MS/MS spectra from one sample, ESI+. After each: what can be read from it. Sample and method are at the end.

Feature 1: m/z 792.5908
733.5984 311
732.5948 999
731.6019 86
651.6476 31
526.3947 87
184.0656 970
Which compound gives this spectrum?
Best ion formula, uncertain: C46H83NO7P+. A better scan would help confirm this. Elutes at 1192 s.

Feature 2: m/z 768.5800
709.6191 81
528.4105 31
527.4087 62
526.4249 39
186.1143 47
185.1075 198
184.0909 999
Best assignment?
Best ion formula, uncertain: C44H81NO7P+. What was isolated is the M+2 isotope of that ion. Elutes at 1185 s.

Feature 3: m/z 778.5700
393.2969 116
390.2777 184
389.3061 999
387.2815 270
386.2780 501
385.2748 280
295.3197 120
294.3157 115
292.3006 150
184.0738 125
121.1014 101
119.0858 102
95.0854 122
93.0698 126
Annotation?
Small ions: 121.1014 C9H13+, 119.0858 C9H11+, 95.0854 C7H11+, 93.0698 C7H9+. Elutes at 1293 s.

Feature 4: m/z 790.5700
790.5756 145 C44H82NNaO7P+ (precursor)
732.5052 256
731.5013 999 C41H73NaO7P+ (C3H9N lost)
608.5121 103
607.5089 437
586.5300 42
585.5263 180 C39H69O3+
146.9824 208 C2H5NaO4P+
Identity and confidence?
Likely formula C44H82NO7P ([M+Na]+, ion C44H82NNaO7P+). Confidence 0.73. Elutes at 1194 s.

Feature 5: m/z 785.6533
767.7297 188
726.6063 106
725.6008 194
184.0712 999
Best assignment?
Best ion formula, uncertain: C45H90N2O6P+. A better scan would help confirm this. Elutes at 1314 s.

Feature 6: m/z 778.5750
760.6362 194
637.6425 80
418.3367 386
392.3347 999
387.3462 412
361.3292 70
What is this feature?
The ion is C45H81NO7P+. A better scan would help confirm this. Elutes at 1313 s.

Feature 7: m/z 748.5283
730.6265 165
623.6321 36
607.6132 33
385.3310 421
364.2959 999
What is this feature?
Best ion formula, uncertain: C43H75NO7P+. A better scan would help confirm this. Elutes at 1179 s.

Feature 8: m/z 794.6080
735.4975 639
611.5343 114
184.0403 999 C11H6NO2+
Which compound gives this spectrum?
Tentatively the lipid PC 38:3 (C46H86NO8P, [M+H-H2O]+). A better scan would help confirm this. Confidence 0.64. Elutes at 1198 s.

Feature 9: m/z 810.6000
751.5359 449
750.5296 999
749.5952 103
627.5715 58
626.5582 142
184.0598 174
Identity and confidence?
Best ion formula, uncertain: C46H85NO8P+. A better scan would help confirm this. Some main peaks are unassigned, so the spectrum may be mixed. Elutes at 1251 s.

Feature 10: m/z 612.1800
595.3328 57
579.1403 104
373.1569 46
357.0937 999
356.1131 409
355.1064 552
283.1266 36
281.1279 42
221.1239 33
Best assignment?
Reads as siloxane background ion. A better scan would help confirm this. Confidence 0.87. Elutes at 1229 s.

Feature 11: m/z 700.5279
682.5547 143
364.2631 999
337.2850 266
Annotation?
The ion is C39H75NO7P+. Class: Glycerophospholipids. A better scan would help confirm this. Confidence 0.97. Elutes at 1231 s.

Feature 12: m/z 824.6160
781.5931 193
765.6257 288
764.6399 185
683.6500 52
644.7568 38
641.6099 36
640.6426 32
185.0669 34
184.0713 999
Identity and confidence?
Best ion formula, uncertain: C47H87NO8P+. Elutes at 1294 s.

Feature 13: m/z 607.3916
551.3306 195 C34H48O4P+ (C4H8 lost)
495.2673 999 C30H40O4P+
439.2044 297 C26H32O4P+
383.1416 36
What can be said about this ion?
Likely formula C38H55O4P ([M+H]+, ion C38H56O4P+). Confidence 0.88. Elutes at 1268 s.
Chance of each structure for C38H55O4P [M+H]+: 0.16 CC(C)(C)c1ccc(OP(=O)(Oc2ccc(C(C)(C)C)cc2C(C)(C)C)Oc2ccc(C(C)(C)C)cc2C(C)(C)C)cc1 (in silico) | 0.04 (2-tert-butylphenyl) bis(2,4-ditert-butylphenyl) phosphate, CC(C)(C)c1ccc(OP(=O)(Oc2ccccc2C(C)(C)C)Oc2ccc(C(C)(C)C)cc2C(C)(C)C)c(C(C)(C)C)c1 | 0.80 something else

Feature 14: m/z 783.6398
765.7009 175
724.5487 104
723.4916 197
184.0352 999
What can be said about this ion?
Best ion formula, uncertain: C45H88N2O6P+. A better scan would help confirm this. Elutes at 1239 s.

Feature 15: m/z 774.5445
756.6475 167
390.2933 999
385.3308 318 C23H45O4+
185.0804 34
184.0814 183
Annotation?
Best ion formula, uncertain: C45H77NO7P+. A better scan would help confirm this. Confidence 0.69. Elutes at 1189 s.

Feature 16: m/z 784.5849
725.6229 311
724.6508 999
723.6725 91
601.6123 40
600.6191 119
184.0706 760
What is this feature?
Best ion formula, uncertain: C44H83NO8P+. Elutes at 1213 s.

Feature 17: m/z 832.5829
832.5828 43 C46H84NNaO8P+ (precursor)
773.5110 142 C43H75NaO8P+ (C3H9N lost)
649.5183 999
627.5370 128 C41H71O4+
489.2378 46 C25H39NaO6P+
341.3057 59 C21H41O3+
146.9822 420 C2H5NaO4P+
Best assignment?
Tentatively the lipid PC 38:4 (C46H84NO8P, [M+Na]+). Confidence 0.50. Elutes at 1236 s.

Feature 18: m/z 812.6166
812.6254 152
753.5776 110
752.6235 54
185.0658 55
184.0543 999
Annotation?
Best ion formula, uncertain: C46H87NO8P+. A better scan would help confirm this. Some main peaks are unassigned, so the spectrum may be mixed. Elutes at 1270 s.

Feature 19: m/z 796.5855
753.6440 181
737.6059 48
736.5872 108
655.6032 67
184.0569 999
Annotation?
Best ion formula, uncertain: C45H83NO8P+. A better scan would help confirm this. Elutes at 1187 s.

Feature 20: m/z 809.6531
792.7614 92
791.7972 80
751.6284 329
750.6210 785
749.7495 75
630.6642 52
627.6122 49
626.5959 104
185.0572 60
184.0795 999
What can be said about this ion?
Best ion formula, uncertain: C47H90N2O6P+. A better scan would help confirm this. Elutes at 1266 s.

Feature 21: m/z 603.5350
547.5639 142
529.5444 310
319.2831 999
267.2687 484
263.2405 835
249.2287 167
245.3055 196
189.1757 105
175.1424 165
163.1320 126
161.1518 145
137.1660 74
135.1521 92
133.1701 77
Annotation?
Best ion formula, uncertain: C39H71O4+. Elutes at 1274 s.

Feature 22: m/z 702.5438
684.5632 173
392.2947 35
390.2589 288
364.2646 999 C25H34NO+
339.2953 260
313.3043 49
What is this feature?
Best ion formula, uncertain: C39H77NO7P+. A better scan would help confirm this. Confidence 0.83. Elutes at 1304 s.

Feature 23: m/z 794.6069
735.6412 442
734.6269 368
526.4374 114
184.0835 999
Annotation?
Best ion formula, uncertain: C46H85NO7P+. A better scan would help confirm this. Some main peaks are unassigned, so the spectrum may be mixed. Elutes at 1293 s.

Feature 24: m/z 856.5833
797.5114 120 C45H75NaO8P+ (C3H9N lost)
673.5176 999
651.5360 194
513.2390 44 C27H39NaO6P+
146.9821 369 C2H5NaO4P+
Best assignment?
Tentatively the lipid PC 40:6 (C48H84NO8P, [M+Na]+). Confidence 0.61. Elutes at 1213 s.

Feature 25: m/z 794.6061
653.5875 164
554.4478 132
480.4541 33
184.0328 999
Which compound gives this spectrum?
Best ion formula, uncertain: C46H85NO7P+. Elutes at 1260 s.

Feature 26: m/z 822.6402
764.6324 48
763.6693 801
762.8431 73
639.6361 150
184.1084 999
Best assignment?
Best ion formula, uncertain: C48H89NO7P+. A better scan would help confirm this. Elutes at 1298 s.

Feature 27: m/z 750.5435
732.5783 205
609.5876 49
390.2701 999
387.3429 198
364.2793 399
361.2995 239 C23H39NO2+•
What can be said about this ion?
Best ion formula, uncertain: C43H77NO7P+. Class: Glycerophospholipids. Confidence 0.79. Elutes at 1217 s.

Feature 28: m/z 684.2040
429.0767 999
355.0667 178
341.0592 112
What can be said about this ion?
Reads as siloxane background ion. A better scan would help confirm this. Confidence 0.93. Elutes at 1308 s.

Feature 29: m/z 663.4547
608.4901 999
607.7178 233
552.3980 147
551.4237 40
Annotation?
The ion is C42H64O4P+. A better scan would help confirm this. Some main peaks are unassigned, so the spectrum may be mixed. Elutes at 1273 s.

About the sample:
MS platform: LTQ Velos ETD
Preparation in this study: Plasma extracted with MPLEx (chloroform/methanol 2:1); lipids analysed by UPLC CSH column, ESI positive mode, Velos-ETD Orbitrap with HCD/CID fragmentation.
Sample: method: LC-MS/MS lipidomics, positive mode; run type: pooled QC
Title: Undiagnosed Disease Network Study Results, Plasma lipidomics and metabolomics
